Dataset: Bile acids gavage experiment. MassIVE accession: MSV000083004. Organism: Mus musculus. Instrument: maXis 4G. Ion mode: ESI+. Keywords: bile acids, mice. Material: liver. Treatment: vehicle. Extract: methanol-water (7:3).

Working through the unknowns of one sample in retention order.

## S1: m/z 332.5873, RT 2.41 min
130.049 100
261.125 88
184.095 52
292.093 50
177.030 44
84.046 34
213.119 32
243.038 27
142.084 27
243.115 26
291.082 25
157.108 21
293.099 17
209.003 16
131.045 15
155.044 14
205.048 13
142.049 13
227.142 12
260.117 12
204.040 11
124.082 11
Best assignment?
By mass alone: 130.049 C5H8NO3+. No confident formula. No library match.

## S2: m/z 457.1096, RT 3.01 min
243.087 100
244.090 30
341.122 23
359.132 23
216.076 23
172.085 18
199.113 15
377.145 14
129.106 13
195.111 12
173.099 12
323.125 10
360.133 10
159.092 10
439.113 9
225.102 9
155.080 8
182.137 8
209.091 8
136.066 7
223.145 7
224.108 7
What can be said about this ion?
Tentatively flavin mononucleotide, Cc1cc2nc3c(O)nc(=O)nc-3n(CC(O)C(O)C(O)COP(=O)(O)O)c2cc1C (C17H21N4O9P, [M+H]+). Class: Pteridines and derivatives.
Chance of each structure for C17H21N4O9P [M+H]+: flavin mononucleotide, Cc1cc2nc3c(O)nc(=O)nc-3n(CC(O)C(O)C(O)COP(=O)(O)O)c2cc1C 0.58; Cc1cc2nc3c(=O)[nH]c(=O)nc-3n(CC(O)C(OP(=O)(O)O)C(O)CO)c2cc1C 0.11; Cc1ccc2c(nc3c(=O)[nH]c(=O)nc-3n2CC(O)C(O)C(O)COP(=O)(O)O)c1C 0.09; Cc1cc2nc3c(=O)[nH]c(=O)nc-3n(CC(O)C(O)C(CO)OP(=O)(O)O)c2cc1C 0.07; Cc1cc2nc3c(=O)[nH]c(=O)nc-3n(CC(OP(=O)(O)O)C(O)C(O)CO)c2cc1C 0.04; not listed 0.11
Peak assignments: m/z 172.085 C3H15N3O3P+; m/z 216.076 C11H10N3O2+; m/z 225.102 C14H13N2O+; m/z 323.125 C14H20N4O3P+ (loss of C3H2O6); m/z 377.145 C17H21N4O6+ (loss of HPO3)

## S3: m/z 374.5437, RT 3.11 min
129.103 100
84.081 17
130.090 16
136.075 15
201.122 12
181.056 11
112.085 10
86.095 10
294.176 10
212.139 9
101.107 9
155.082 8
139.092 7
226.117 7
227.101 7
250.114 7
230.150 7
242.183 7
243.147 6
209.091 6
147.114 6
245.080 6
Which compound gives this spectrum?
By mass alone: 129.103 C6H13N2O+, 101.107 C5H13N2+, 86.095 C5H12N+, 84.081 C5H10N+. No confident formula. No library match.

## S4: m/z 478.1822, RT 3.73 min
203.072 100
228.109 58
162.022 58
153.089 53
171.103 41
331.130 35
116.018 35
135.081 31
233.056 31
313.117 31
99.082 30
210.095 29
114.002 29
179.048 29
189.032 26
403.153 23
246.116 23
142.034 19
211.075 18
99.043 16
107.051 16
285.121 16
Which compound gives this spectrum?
Mass differences fit C2H5NO2 to 403.153. No confident formula. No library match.

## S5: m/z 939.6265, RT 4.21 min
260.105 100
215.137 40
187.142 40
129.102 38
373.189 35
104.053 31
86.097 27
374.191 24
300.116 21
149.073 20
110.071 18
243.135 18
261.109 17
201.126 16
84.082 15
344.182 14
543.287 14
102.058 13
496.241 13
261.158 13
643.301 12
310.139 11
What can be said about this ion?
By mass alone: 129.102 C6H13N2O+, 110.071 C5H8N3+. No confident formula. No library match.

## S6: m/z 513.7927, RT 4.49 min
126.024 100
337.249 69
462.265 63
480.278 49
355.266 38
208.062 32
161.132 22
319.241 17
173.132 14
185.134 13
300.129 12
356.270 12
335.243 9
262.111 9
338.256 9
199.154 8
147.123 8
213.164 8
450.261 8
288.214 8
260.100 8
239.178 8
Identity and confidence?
By mass alone: 173.132 C13H17+, 161.132 C12H17+, 147.123 C5H15N4O+. No confident formula. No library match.

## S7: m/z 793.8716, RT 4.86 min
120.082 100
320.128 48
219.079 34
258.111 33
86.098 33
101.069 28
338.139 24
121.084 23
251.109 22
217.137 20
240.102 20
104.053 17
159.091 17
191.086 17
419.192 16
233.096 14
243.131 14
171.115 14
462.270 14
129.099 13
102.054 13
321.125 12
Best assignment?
By mass alone: 159.091 C10H11N2+, 102.054 C4H8NO2+. No confident formula. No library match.

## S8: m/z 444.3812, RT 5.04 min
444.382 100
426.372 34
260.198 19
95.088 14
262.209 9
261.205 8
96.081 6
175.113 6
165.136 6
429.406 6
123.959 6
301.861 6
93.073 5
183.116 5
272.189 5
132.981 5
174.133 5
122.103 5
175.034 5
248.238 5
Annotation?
Ion formula probably C29H50NO2+.
